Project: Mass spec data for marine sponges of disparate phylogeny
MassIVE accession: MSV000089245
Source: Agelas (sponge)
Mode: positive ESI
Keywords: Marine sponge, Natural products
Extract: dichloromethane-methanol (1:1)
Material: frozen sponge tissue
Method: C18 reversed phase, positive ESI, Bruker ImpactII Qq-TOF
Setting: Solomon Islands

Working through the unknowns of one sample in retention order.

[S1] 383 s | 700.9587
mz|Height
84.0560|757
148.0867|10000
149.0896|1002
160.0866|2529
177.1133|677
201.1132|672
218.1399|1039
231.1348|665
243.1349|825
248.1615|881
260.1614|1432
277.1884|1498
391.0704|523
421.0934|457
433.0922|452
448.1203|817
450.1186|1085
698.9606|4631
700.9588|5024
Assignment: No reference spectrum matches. No confident formula. Small ions: 160.0866 C9H10N3+, 148.0867 C8H10N3+.

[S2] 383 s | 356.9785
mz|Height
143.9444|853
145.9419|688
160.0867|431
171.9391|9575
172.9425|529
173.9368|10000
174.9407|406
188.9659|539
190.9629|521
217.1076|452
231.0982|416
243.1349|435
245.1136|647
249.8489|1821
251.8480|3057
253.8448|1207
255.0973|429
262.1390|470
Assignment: Likely inorganic or metal-containing ion.

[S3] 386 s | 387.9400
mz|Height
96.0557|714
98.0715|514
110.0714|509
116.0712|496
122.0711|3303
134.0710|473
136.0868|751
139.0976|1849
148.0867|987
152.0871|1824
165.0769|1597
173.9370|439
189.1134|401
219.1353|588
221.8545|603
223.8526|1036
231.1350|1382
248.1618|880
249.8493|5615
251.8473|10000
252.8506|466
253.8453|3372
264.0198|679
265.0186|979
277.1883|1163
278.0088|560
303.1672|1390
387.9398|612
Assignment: Peaks explained: 249.8493 C5H2Br2NO+, 165.0769 C7H9N4O+, 148.0867 C8H10N3+, 139.0976 C6H11N4+, 136.0868 C7H10N3+, 122.0711 C6H8N3+. Best ion formula, uncertain: C11H12Br2N5O+. Some main peaks are unassigned, so the spectrum may be mixed.

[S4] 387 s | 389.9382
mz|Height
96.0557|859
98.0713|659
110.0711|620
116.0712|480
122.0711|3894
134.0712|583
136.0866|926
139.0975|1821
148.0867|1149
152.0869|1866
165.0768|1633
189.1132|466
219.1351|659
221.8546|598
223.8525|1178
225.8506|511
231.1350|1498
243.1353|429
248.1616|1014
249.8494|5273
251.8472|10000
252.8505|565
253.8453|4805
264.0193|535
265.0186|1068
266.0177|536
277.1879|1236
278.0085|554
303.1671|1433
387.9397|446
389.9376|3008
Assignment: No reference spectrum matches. No confident formula. Small ions: 148.0867 C8H10N3+, 139.0975 C6H11N4+, 136.0866 C7H10N3+, 134.0712 C7H8N3+, 122.0711 C6H8N3+, 110.0711 C5H8N3+, 98.0713 C4H8N3+.

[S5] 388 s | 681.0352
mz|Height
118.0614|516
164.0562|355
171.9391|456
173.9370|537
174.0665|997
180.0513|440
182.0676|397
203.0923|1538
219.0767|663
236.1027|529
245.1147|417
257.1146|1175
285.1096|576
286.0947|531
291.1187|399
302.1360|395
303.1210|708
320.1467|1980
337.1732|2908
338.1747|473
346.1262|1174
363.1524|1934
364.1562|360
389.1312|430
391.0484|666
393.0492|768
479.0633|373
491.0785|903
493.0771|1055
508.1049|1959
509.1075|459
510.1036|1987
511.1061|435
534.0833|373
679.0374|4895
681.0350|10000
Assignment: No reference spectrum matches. No confident formula. Small ions: 164.0562 C6H6N5O+.

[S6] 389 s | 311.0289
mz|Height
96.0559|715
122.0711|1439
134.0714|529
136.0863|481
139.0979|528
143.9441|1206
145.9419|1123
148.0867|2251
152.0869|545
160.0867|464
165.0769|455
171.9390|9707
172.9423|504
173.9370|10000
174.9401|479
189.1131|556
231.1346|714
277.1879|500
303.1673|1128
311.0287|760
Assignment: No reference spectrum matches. No confident formula.

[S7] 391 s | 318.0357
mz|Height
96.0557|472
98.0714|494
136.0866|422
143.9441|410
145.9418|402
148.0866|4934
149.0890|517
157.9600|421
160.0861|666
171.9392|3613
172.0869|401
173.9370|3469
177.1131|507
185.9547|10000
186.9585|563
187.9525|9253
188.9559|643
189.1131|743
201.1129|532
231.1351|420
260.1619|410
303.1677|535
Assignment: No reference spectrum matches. No confident formula.

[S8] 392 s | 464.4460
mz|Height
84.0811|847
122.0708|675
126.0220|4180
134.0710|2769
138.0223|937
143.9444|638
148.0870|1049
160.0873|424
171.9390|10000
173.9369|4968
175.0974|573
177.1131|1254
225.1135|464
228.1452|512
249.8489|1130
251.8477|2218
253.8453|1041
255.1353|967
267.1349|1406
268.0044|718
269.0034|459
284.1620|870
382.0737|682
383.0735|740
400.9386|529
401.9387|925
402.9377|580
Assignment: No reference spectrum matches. No confident formula. Small ions: 134.0710 C7H8N3+, 122.0708 C6H8N3+, 84.0811 C5H10N+.

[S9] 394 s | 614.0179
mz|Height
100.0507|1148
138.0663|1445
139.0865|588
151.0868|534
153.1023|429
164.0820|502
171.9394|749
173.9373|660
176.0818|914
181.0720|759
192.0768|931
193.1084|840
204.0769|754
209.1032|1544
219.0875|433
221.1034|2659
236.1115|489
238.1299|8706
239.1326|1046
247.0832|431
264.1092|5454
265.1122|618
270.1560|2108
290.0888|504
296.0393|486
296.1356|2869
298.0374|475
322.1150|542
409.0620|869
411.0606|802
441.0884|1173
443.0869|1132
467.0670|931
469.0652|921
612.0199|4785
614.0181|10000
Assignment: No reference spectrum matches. No confident formula. Small ions: 151.0868 C8H11N2O+, 139.0865 C7H11N2O+.

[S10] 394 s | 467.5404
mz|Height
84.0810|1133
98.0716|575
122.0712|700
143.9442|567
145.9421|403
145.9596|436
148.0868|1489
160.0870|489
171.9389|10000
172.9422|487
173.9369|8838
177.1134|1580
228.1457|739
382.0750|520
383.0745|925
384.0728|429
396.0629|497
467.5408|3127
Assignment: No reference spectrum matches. No confident formula. Small ions: 148.0868 C8H10N3+, 122.0712 C6H8N3+, 84.0810 C5H10N+.

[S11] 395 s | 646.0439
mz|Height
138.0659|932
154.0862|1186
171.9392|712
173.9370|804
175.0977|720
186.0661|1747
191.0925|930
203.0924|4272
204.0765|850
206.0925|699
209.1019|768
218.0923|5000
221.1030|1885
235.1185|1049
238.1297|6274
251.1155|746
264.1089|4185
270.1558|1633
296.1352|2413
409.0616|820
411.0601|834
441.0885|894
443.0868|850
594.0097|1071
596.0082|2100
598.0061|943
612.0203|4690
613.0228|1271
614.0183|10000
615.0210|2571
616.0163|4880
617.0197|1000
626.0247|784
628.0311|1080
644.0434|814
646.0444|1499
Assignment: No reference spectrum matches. Ranked ion formulas (unconfirmed): C17H19Cl2FN9O13+ 0.50; C20H19BrF2N9O9+ 0.50. Neutral losses: CH4O to 614.0183. Small ions: 154.0862 C8H12NO2+, 138.0659 C6H8N3O+.

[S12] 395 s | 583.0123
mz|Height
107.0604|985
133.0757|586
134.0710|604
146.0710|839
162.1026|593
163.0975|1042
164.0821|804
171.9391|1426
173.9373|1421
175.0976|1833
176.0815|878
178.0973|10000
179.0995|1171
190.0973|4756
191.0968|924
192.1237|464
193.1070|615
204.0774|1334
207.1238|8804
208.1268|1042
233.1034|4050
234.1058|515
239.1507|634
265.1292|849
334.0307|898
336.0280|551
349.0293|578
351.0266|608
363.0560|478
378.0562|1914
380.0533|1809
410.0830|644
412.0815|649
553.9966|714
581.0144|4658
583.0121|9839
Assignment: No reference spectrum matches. No confident formula. Small ions: 163.0975 C8H11N4+, 146.0710 C8H8N3+, 134.0710 C7H8N3+, 133.0757 C8H9N2+, 107.0604 C6H7N2+.

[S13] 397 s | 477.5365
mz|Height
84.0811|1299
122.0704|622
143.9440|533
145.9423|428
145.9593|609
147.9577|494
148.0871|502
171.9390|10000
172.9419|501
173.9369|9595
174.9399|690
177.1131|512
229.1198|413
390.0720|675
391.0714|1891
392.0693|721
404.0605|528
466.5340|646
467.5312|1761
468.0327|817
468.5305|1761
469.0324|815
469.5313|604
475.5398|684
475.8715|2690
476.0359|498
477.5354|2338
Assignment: Likely inorganic or metal-containing ion.

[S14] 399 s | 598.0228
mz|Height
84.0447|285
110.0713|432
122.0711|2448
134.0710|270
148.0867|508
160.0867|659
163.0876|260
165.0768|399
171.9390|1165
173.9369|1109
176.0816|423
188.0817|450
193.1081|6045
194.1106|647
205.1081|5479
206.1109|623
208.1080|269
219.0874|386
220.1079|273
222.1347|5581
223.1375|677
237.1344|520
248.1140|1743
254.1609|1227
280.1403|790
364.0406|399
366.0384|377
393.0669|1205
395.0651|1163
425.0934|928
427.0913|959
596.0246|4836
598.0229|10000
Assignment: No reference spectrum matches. No confident formula. Small ions: 160.0867 C9H10N3+, 148.0867 C8H10N3+, 122.0711 C6H8N3+, 110.0713 C5H8N3+.

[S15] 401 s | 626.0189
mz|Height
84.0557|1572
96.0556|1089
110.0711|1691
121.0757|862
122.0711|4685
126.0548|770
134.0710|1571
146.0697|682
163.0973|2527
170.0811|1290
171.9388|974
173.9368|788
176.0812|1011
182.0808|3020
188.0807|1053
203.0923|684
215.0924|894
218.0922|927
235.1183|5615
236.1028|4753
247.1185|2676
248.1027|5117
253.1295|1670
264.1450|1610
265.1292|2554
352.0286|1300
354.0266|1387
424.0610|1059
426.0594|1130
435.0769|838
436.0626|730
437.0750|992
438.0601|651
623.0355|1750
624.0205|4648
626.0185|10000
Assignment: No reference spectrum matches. No confident formula. Small ions: 170.0811 C8H12NO3+, 163.0973 C8H11N4+, 134.0710 C7H8N3+, 126.0548 C6H8NO2+, 122.0711 C6H8N3+, 121.0757 C7H9N2+, 110.0711 C5H8N3+, 96.0556 C4H6N3+.

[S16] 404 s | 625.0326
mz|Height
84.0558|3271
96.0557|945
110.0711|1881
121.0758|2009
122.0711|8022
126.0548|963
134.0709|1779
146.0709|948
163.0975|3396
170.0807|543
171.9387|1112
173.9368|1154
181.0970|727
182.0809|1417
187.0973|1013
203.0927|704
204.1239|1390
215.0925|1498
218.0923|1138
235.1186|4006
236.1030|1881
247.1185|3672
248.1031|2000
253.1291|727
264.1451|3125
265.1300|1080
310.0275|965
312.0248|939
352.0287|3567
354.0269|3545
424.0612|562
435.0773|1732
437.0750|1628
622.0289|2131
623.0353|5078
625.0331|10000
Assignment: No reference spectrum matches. No confident formula. Small ions: 170.0807 C8H12NO3+, 163.0975 C8H11N4+, 146.0709 C8H8N3+, 134.0709 C7H8N3+, 126.0548 C6H8NO2+, 122.0711 C6H8N3+, 121.0758 C7H9N2+, 110.0711 C5H8N3+.
